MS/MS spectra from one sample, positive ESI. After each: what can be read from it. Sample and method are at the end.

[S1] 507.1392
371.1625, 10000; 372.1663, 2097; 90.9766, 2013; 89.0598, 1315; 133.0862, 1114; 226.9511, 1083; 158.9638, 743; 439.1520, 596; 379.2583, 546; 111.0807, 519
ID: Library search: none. No confident formula. Small ions: 133.0862 C6H13O3+, 111.0807 C7H11O+, 89.0598 C4H9O2+. Retention 352 s.

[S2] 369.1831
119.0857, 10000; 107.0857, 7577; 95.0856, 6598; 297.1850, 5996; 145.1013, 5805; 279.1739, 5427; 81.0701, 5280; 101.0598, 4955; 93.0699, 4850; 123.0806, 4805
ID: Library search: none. No confident formula. Small ions: 119.0857 C9H11+, 107.0857 C8H11+, 95.0856 C7H11+. Retention 237 s.

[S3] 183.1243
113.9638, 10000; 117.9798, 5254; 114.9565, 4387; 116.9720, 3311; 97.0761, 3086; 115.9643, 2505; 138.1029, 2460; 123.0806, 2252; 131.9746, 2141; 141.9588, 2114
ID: Ion formula C8H15N4O+; adduct and structure open. Another ion of the same compound would help confirm this. Some main peaks are unassigned, so the spectrum may be mixed. Retention 458 s.

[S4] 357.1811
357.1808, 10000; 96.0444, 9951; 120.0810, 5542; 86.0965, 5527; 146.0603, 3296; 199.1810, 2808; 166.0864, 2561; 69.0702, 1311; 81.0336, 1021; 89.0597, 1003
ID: Tentative composition C20H25N2O4+. Another ion of the same compound would help confirm this. Estimated probability 0.51. Retention 169 s.

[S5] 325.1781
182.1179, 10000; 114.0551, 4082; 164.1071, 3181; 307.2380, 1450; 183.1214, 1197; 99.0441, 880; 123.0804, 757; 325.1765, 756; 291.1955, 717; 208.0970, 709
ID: Tentative composition C21H25O3+. May be an in-source fragment. Some main peaks are unassigned, so the spectrum may be mixed. Retention 199 s.

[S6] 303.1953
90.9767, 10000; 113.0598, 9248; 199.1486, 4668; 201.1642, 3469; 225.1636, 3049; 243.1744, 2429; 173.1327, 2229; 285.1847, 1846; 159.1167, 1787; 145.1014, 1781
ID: Fragments: 199.1486 C15H19+, 113.0598 C6H9O2+. Ion formula C19H27O3+; adduct and structure open. Estimated probability 1.00. Retention 327 s.

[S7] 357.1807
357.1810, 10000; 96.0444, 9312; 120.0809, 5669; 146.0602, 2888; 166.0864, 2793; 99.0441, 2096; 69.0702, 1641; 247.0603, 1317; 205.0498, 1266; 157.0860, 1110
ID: Ion C20H25N2O4+, likely [M+H]+ of C20H24N2O4; structure open. Estimated probability 0.79. Retention 197 s.

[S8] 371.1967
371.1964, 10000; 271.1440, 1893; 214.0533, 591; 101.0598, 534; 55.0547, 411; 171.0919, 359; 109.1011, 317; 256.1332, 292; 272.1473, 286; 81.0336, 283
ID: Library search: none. Formula candidates: C21H27N2O4+, score 0.71. Top candidate: [M+H]+ of C21H26N2O4. Small ions: 171.0919 C11H11N2+, 101.0598 C5H9O2+, 55.0547 C4H7+. Retention 181 s.

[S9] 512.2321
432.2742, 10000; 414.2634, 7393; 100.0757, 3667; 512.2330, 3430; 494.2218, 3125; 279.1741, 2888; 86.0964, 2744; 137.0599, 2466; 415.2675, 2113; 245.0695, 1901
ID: Peaks explained: 432.2742 C25H38NO5+, 414.2634 C25H36NO4+, 100.0757 C5H10NO+. Tentative composition C25H38NO8S+. Estimated probability 0.77. Retention 183 s.
